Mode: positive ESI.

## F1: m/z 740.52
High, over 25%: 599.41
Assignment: Likely the lipid PE 34:1 (C39H76NO8P, [M+Na]+). Another ion of the same compound would help confirm this. Retention 41.9 min. Collision energy 35.

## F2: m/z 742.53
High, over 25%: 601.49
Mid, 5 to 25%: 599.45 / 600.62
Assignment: Tentative composition C41H77NO8P+. A better scan would help confirm this. Retention 41.5 min. Collision energy 35.

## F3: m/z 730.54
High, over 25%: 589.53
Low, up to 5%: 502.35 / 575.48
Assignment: Ion formula C40H77NO8P+; adduct and structure open. A better scan would help confirm this. Retention 42.7 min. Collision energy 35.

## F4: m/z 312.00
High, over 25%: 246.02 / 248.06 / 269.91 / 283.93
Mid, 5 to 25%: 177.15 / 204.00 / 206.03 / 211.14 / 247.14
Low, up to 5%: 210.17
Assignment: Likely inorganic or metal-containing ion. A better scan would help confirm this. Retention 56.5 min. Collision energy 35.

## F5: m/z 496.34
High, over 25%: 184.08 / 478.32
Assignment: Tentative composition C24H51NO7P+. A better scan would help confirm this. Retention 43.0 min. Collision energy 35.

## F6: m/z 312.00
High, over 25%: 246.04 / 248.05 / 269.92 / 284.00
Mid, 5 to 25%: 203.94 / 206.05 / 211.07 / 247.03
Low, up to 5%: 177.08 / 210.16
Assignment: Likely inorganic or metal-containing ion. A better scan would help confirm this. Retention 56.0 min. Collision energy 35.

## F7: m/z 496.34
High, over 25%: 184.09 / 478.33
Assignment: Tentative composition C24H51NO7P+. A better scan would help confirm this. Retention 43.0 min. Collision energy 35.

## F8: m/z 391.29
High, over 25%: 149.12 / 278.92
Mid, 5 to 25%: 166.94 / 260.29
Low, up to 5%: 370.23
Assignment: Likely siloxane background ion. A better scan would help confirm this. Retention 50.2 min. Collision energy 35.

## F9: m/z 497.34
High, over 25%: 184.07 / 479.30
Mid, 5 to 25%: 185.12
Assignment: Tentative composition C24H51NO7P+. The selected precursor is its M+1 isotope peak. Retention 43.0 min. Collision energy 35.

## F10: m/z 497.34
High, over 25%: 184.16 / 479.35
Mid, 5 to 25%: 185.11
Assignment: Tentative composition C24H51NO7P+. The selected precursor is its M+1 isotope peak. Retention 43.0 min. Collision energy 35.

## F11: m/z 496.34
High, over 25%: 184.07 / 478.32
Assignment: Ion formula C24H51NO7P+; adduct and structure open. A better scan would help confirm this. Retention 43.1 min. Collision energy 35.

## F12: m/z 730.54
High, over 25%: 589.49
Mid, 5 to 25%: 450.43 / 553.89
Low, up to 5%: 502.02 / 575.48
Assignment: Tentative composition C40H77NO8P+. A better scan would help confirm this. Retention 44.1 min. Collision energy 35.

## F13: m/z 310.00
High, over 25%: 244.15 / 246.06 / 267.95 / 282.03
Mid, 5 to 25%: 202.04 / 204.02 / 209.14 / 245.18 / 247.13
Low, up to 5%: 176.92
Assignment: Likely inorganic or metal-containing ion. A better scan would help confirm this. Retention 56.5 min. Collision energy 35.

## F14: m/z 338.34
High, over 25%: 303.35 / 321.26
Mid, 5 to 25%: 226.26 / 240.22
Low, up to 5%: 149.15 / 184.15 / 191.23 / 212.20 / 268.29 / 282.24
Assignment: Ion formula C22H44NO+; adduct and structure open. A better scan would help confirm this. Retention 41.5 min. Collision energy 35.

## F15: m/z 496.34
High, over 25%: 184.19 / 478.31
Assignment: Tentative composition C24H51NO7P+. A better scan would help confirm this. Retention 42.9 min. Collision energy 35.

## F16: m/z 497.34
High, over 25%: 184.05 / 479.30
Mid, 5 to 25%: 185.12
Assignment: Tentative composition C24H51NO7P+. The selected precursor is its M+1 isotope peak. Retention 43.0 min. Collision energy 35.

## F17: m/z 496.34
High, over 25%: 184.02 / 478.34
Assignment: Tentative composition C24H51NO7P+. A better scan would help confirm this. Retention 43.0 min. Collision energy 35.

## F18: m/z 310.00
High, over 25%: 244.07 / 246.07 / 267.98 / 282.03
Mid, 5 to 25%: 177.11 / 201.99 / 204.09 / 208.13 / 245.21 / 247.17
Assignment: Likely inorganic or metal-containing ion. A better scan would help confirm this. Retention 55.6 min. Collision energy 35.

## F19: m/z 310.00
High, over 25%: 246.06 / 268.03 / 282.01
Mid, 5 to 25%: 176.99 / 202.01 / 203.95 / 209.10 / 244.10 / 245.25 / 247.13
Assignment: Likely inorganic or metal-containing ion. A better scan would help confirm this. Retention 56.0 min. Collision energy 35.

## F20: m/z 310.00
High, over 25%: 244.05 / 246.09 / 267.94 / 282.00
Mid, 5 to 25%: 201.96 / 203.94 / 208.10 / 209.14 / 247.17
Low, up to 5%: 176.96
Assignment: Likely inorganic or metal-containing ion. A better scan would help confirm this. Retention 55.2 min. Collision energy 35.

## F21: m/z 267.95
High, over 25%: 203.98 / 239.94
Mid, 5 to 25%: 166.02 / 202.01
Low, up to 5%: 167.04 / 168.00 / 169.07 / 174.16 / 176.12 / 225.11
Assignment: Likely inorganic or metal-containing ion. A better scan would help confirm this. Retention 56.0 min. Collision energy 35.

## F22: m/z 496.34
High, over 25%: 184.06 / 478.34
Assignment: Tentative composition C24H51NO7P+. A better scan would help confirm this. Retention 43.1 min. Collision energy 35.

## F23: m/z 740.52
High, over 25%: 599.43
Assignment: Likely the lipid PE 34:1 (C39H76NO8P, [M+Na]+). Another ion of the same compound would help confirm this. Retention 42.1 min. Collision energy 35.

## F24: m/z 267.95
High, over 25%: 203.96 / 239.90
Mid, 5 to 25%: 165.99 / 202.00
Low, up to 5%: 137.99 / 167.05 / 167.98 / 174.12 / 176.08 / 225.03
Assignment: Likely inorganic or metal-containing ion. A better scan would help confirm this. Retention 57.0 min. Collision energy 35.

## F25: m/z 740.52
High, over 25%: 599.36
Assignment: Likely the lipid PE 34:1 (C39H76NO8P, [M+Na]+). Another ion of the same compound would help confirm this. Retention 42.1 min. Collision energy 35.

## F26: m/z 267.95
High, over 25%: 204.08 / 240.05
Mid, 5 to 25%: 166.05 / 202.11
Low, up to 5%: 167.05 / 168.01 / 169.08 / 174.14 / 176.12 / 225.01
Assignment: Likely inorganic or metal-containing ion. A better scan would help confirm this. Retention 55.6 min. Collision energy 35.

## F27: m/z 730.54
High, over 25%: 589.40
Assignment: Tentative composition C40H77NO8P+. A better scan would help confirm this. Retention 43.3 min. Collision energy 35.

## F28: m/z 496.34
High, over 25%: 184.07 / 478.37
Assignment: Tentative composition C24H51NO7P+. Retention 43.1 min. Collision energy 35.

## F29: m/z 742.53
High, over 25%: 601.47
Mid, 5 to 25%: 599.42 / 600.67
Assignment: Tentative composition C41H77NO8P+. A better scan would help confirm this. Retention 40.1 min. Collision energy 35.

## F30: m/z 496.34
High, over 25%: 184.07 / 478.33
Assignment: Tentative composition C24H51NO7P+. Retention 42.9 min. Collision energy 35.

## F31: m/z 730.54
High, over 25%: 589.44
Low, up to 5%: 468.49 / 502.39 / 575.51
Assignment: Tentative composition C40H77NO8P+. Retention 43.7 min. Collision energy 35.

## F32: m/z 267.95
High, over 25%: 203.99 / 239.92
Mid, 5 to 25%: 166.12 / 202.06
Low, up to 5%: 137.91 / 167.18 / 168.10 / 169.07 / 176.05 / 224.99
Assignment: Likely inorganic or metal-containing ion. Retention 56.5 min. Collision energy 35.

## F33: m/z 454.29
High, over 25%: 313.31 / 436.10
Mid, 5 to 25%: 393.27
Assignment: Tentative composition C21H45NO7P+. A better scan would help confirm this. Retention 40.0 min. Collision energy 35.

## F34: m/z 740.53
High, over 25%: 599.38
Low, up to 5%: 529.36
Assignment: Tentative composition C41H75NO8P+. A better scan would help confirm this. Retention 48.8 min. Collision energy 35.

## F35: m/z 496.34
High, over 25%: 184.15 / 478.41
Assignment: Tentative composition C24H51NO7P+. A better scan would help confirm this. Retention 42.9 min. Collision energy 35.

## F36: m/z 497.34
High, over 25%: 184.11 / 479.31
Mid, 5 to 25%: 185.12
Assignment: Tentative composition C24H51NO7P+. The selected precursor is its M+1 isotope peak. Retention 43.1 min. Collision energy 35.

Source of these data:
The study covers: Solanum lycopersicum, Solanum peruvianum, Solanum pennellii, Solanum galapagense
Mass spectrometer: LTQ-FT (Thermo Fisher Scientific)
Sample metadata: tissue: fruit; organism: Solanum peruvianum; cultivar: LA0372
Project: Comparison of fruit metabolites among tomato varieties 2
